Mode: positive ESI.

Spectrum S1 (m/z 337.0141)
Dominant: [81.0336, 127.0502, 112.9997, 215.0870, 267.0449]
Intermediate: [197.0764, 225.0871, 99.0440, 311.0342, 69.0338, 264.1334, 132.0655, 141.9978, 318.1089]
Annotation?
By mass alone: 132.0655 C5H10NO3+, 127.0502 C5H7N2O2+, 81.0336 C5H5O+, 69.0338 C4H5O+. No confident formula. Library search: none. tR 29 s.

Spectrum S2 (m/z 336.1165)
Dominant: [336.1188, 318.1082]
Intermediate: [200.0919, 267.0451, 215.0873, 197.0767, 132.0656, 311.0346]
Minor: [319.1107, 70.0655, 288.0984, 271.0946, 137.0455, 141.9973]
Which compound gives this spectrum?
By mass alone: 132.0656 C5H10NO3+, 70.0655 C4H8N+. No confident formula. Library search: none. tR 36 s.

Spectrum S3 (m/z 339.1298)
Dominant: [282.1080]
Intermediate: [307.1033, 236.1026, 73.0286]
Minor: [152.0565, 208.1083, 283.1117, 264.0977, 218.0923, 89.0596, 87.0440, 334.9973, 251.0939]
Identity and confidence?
Neutral losses: CH4O to 307.1033. By mass alone: 89.0596 C4H9O2+, 73.0286 C3H5O2+. Candidate ion formulas, none certain: C14H19N4O6+ (score 0.24, explains 81%). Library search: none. tR 74 s.

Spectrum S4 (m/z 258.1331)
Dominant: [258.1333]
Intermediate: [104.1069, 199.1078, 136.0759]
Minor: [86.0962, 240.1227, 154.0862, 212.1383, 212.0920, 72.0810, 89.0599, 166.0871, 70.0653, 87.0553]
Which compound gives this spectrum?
Neutral losses: H2O to 240.1227. Best ion formula, uncertain: C12H20NO5+. This ion alone may not settle the call. tR 65 s.

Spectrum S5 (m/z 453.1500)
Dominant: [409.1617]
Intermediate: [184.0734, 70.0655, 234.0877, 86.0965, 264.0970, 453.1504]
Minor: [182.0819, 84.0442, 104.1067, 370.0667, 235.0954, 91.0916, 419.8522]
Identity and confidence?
Neutral losses: CO2 to 409.1617. By mass alone: 104.1067 C5H14NO+, 86.0965 C5H12N+, 84.0442 C4H6NO+, 70.0655 C4H8N+. No confident formula. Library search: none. tR 82 s.

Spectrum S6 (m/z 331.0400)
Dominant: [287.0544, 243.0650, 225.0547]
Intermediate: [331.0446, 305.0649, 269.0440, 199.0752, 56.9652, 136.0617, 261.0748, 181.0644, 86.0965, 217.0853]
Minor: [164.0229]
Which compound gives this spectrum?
Probably not a sample metabolite as such: calcium adduct ion, CaC11H17NO6S+. tR 26 s.

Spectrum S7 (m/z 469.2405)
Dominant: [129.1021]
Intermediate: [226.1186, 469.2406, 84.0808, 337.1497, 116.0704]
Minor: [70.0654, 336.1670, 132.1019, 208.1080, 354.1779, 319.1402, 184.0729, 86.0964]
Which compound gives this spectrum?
Peaks explained: 226.1186 C10H16N3O3+, 129.1021 C6H13N2O+, 84.0808 C5H10N+. Best ion formula, uncertain: C20H33N6O7+. tR 25 s.

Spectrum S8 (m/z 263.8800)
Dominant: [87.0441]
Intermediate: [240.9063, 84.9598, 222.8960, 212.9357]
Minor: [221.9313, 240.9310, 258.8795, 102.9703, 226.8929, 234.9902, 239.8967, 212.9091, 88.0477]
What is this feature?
Reads as inorganic or metal-containing ion. tR 13 s.

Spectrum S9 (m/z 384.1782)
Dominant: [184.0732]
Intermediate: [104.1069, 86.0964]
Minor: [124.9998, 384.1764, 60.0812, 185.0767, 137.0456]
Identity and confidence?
Tentatively the lipid LPC 7:1;O (C15H30NO8P, [M+H]+). tR 31 s.

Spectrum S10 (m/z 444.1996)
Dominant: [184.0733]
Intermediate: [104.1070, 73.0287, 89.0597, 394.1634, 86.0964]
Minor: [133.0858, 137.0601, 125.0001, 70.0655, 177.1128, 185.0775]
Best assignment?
By mass alone: 104.1070 C5H14NO+, 89.0597 C4H9O2+, 86.0964 C5H12N+, 73.0287 C3H5O2+. Candidate ion formulas, none certain: C22H31NNaO7+ (score 0.08, explains 91%). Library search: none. tR 37 s.

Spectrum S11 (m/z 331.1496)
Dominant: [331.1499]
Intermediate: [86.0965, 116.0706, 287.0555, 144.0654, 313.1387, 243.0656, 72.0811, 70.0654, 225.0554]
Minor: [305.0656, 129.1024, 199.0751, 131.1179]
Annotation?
Neutral losses: H2O to 313.1387. Best ion formula, uncertain: C14H23N2O7+. This ion alone may not settle the call. tR 37 s.

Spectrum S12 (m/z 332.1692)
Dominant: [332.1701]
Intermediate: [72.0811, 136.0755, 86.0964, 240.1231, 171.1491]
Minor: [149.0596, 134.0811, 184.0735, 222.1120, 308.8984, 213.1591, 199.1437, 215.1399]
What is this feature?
Best ion formula, uncertain: C15H26NO7+. This ion alone may not settle the call. tR 78 s.

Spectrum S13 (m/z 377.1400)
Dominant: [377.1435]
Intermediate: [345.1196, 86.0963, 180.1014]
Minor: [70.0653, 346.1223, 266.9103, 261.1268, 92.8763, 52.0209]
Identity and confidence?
By mass alone: 86.0963 C5H12N+, 70.0653 C4H8N+. No confident formula. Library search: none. tR 44 s.

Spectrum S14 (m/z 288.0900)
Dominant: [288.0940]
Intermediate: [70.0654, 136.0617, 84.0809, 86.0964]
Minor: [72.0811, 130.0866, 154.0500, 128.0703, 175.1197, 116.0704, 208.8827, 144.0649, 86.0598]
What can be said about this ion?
By mass alone: 130.0866 C6H12NO2+, 86.0964 C5H12N+, 84.0809 C5H10N+, 72.0811 C4H10N+, 70.0654 C4H8N+. No confident formula. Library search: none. tR 27 s.

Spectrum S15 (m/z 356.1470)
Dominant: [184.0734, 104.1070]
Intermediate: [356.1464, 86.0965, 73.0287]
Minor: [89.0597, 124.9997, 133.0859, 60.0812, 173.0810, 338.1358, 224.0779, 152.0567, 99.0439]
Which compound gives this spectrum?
Best ion formula, uncertain: C13H27NO8P+. tR 24 s.

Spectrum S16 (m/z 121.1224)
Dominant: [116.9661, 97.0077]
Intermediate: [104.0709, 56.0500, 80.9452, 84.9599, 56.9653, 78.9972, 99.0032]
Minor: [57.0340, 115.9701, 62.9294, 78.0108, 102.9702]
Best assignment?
No confident formula. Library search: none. tR 2 s.

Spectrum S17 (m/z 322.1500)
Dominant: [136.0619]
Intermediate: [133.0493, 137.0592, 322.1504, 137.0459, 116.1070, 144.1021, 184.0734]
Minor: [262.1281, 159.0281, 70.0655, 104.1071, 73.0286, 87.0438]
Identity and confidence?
Tentatively famciclovir, CC(=O)OCC(CCn1cnc2c[nH]c(=N)nc21)COC(C)=O or a related isomer (C14H19N5O4, [M+H]+). tR 68 s.
Chance of each structure for C14H19N5O4 [M+H]+: famciclovir, CC(=O)OCC(CCn1cnc2c[nH]c(=N)nc21)COC(C)=O: 0.48; CC(C)C(=O)Nc1ncnc2c1ncn2C1CC(O)C(CO)O1: 0.04; none of these: 0.48

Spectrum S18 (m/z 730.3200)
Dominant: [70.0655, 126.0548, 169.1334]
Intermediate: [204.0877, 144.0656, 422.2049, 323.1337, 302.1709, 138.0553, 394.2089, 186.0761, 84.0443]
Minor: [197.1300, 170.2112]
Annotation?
By mass alone: 144.0656 C6H10NO3+, 138.0553 C7H8NO2+, 84.0443 C4H6NO+, 70.0655 C4H8N+. No confident formula. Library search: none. tR 80 s.

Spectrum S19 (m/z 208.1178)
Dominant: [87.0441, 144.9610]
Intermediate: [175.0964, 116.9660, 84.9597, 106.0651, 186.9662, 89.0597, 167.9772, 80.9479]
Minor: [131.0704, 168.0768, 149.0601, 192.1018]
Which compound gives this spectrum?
Best ion formula, uncertain: C8H18NO5+. tR 63 s.

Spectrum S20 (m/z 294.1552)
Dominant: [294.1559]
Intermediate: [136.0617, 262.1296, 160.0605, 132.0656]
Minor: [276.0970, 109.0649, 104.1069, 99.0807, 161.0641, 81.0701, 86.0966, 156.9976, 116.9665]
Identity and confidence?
Neutral losses: CH4O to 262.1296. By mass alone: 132.0656 C5H10NO3+, 104.1069 C5H14NO+, 99.0807 C6H11O+, 86.0966 C5H12N+, 81.0701 C6H9+. No confident formula. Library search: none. tR 79 s.

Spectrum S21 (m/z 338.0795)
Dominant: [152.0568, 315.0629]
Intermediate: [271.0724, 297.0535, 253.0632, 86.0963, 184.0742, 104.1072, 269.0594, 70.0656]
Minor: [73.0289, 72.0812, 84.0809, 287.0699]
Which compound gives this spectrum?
By mass alone: 104.1072 C5H14NO+, 86.0963 C5H12N+, 73.0289 C3H5O2+, 72.0812 C4H10N+, 70.0656 C4H8N+. No confident formula. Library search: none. tR 88 s.

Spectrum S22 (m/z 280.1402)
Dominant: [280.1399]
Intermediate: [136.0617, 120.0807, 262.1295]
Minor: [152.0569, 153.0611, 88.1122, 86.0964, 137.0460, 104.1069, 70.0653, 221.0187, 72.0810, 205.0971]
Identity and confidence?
Neutral losses: H2O to 262.1295. Main product ions: 136.0617 C5H6N5+, 120.0807 C8H10N+. Best ion formula, uncertain: C12H18N5O3+. tR 28 s.
Chance of each structure for C12H17N5O3 [M+H]+: Nc1ncnc2c1ncn2C1CC(CCO)C(O)C1O: 0.08; [4-(2-aminopurin-9-yl)-2-(hydroxymethyl)butyl] acetate, CC(=O)OCC(CO)CCn1cnc2cnc(N)nc21: 0.06; none of these: 0.86

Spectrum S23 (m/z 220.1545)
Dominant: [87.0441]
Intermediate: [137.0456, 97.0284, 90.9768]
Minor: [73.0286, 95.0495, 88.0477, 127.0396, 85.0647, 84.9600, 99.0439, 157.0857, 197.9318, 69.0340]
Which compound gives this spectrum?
Fragment formulas: 97.0284 C5H5O2+, 95.0495 C6H7O+, 87.0441 C4H7O2+, 73.0286 C3H5O2+. Likely formula C10H18O4 ([M+NH4]+, ion C10H22NO4+). tR 74 s.

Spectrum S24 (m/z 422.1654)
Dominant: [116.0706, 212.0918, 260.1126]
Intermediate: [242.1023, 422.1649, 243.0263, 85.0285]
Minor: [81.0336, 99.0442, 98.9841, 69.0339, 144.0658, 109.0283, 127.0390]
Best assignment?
Neutral losses: C6H10O5 to 260.1126, C6H12O6 to 242.1023. Best ion formula, uncertain: C17H28NO11+. tR 24 s.

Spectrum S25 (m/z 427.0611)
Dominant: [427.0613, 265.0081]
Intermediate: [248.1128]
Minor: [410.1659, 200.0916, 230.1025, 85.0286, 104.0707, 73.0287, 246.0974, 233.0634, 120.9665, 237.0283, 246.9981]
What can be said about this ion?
Neutral losses: C6H10O5 to 265.0081. By mass alone: 85.0286 C4H5O2+. No confident formula. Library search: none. tR 20 s.

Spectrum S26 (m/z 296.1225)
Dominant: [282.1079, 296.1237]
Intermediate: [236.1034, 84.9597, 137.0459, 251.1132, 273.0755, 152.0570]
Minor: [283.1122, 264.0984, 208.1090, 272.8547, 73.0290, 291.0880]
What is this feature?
By mass alone: 73.0290 C3H5O2+. No confident formula. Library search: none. tR 51 s.

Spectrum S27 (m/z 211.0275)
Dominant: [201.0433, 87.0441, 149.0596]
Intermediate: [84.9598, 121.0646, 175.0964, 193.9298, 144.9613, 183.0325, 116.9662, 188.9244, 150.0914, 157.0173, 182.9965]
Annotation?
Neutral losses: CO to 183.0325, C2H4 to 182.9965. By mass alone: 87.0441 C4H7O2+. No confident formula. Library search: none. tR 45 s.

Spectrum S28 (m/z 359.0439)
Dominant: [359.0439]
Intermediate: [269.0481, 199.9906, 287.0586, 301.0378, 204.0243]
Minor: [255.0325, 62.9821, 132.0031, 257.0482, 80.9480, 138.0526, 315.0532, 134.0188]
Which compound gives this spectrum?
Candidate ion formulas, none certain: C15H11N4O5S+ (score 0.47, explains 87%). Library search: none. tR 16 s.

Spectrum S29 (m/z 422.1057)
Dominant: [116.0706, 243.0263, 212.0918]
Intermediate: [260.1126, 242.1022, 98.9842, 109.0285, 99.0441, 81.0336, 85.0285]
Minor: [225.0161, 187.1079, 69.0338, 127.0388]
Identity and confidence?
Candidate ion formulas, none certain: C12H25NO13P+ (score 0.55, explains 96%); C14H25KNO11+ (score 0.08, explains 96%). Assuming C12H25NO13P+: main product ions: 243.0263 C6H12O8P+, 212.0918 C10H14NO4+, 116.0706 C5H10NO2+. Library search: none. tR 21 s.

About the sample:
Source given for the study: environmental samples
Mass spectrometer: Q Exactive
Preparation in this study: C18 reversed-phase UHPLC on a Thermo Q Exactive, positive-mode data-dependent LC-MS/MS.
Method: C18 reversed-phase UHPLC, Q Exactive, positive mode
Dataset: EMP 500 Metabolomics
